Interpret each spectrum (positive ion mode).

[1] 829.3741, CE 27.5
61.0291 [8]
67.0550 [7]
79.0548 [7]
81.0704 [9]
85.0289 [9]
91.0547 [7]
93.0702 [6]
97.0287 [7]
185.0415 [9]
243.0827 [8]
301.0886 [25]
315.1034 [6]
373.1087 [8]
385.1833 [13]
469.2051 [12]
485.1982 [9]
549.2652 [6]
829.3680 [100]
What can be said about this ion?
Small ions: 97.0287 C5H5O2+, 93.0702 C7H9+, 91.0547 C7H7+, 85.0289 C4H5O2+, 81.0704 C6H9+, 79.0548 C6H7+, 67.0550 C5H7+, 61.0291 C2H5O2+.

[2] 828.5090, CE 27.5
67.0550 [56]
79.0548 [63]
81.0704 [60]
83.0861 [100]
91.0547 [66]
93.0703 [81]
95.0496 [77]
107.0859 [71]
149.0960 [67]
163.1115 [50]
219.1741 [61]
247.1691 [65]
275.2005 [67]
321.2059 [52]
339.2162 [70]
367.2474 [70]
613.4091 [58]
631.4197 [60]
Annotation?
Small ions: 107.0859 C8H11+, 95.0496 C6H7O+, 93.0703 C7H9+, 91.0547 C7H7+, 83.0861 C6H11+, 81.0704 C6H9+, 79.0548 C6H7+, 67.0550 C5H7+.

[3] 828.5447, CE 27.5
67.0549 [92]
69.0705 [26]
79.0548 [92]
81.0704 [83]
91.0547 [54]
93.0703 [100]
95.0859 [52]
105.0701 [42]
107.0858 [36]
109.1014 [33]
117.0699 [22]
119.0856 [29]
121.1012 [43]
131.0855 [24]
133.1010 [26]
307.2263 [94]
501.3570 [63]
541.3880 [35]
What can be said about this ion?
Small ions: 133.1010 C10H13+, 131.0855 C10H11+, 121.1012 C9H13+, 119.0856 C9H11+, 117.0699 C9H9+, 109.1014 C8H13+, 107.0858 C8H11+, 105.0701 C8H9+, 95.0859 C7H11+, 93.0703 C7H9+, 91.0547 C7H7+, 81.0704 C6H9+, 79.0548 C6H7+, 69.0705 C5H9+, 67.0549 C5H7+.

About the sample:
Source given for the study: Aconitum carmichaelii
Instrument: Q Exactive
Project: Reference metabolome of Aconitum carmichaelii, several tissues, redundant spectra removed
